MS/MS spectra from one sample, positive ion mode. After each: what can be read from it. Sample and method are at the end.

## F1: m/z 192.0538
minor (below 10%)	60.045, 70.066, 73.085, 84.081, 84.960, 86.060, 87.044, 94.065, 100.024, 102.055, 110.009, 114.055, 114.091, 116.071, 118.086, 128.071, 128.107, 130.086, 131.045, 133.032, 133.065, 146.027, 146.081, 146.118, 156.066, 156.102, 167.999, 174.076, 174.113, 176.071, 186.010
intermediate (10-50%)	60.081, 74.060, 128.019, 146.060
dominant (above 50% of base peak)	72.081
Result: [M+K]+ of C7H11N3O, probably N-Acetylhistamine, CC(=O)NCCc1c[nH]cn1. This ion alone may not settle the call. RT 0.3 min.
Peak assignments: m/z 60.081 C3H10N+; m/z 70.066 C4H8N+; m/z 72.081 C4H10N+; m/z 74.060 C3H8NO+; m/z 84.081 C5H10N+; m/z 86.060 C4H8NO+ (piece *CCNC(C)=O)

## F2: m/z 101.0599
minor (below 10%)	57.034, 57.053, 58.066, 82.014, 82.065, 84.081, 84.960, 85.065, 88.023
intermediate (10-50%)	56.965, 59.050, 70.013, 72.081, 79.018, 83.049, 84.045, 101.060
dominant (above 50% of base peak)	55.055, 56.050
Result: C5H9O2+; most likely C5H8O2 as [M+H]+. No structure assigned. RT 0.3 min.

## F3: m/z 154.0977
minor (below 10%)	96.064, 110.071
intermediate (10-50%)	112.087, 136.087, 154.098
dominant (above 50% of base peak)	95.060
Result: [M+H]+ of C7H11N3O, probably N-Acetylhistamine, CC(=O)NCCc1c[nH]cn1. RT 0.3 min.
Structure candidates for C7H11N3O [M+H]+, most likely first: N-Acetylhistamine, CC(=O)NCCc1c[nH]cn1, p=0.88; not listed, p=0.12
Peak assignments: m/z 95.060 C5H7N2+ (piece *CCc1c[nH]cn1); m/z 112.087 C5H10N3+; m/z 136.087 C7H10N3+; m/z 154.098 C7H12N3O+ (precursor)

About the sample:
Organism: Mus musculus
Mass spectrometer: Q Exactive
Material: feces
Method: C18 positive mode DDA Q Exactive
Dataset: Maternal Infant Mouse Antibiotics
Accession: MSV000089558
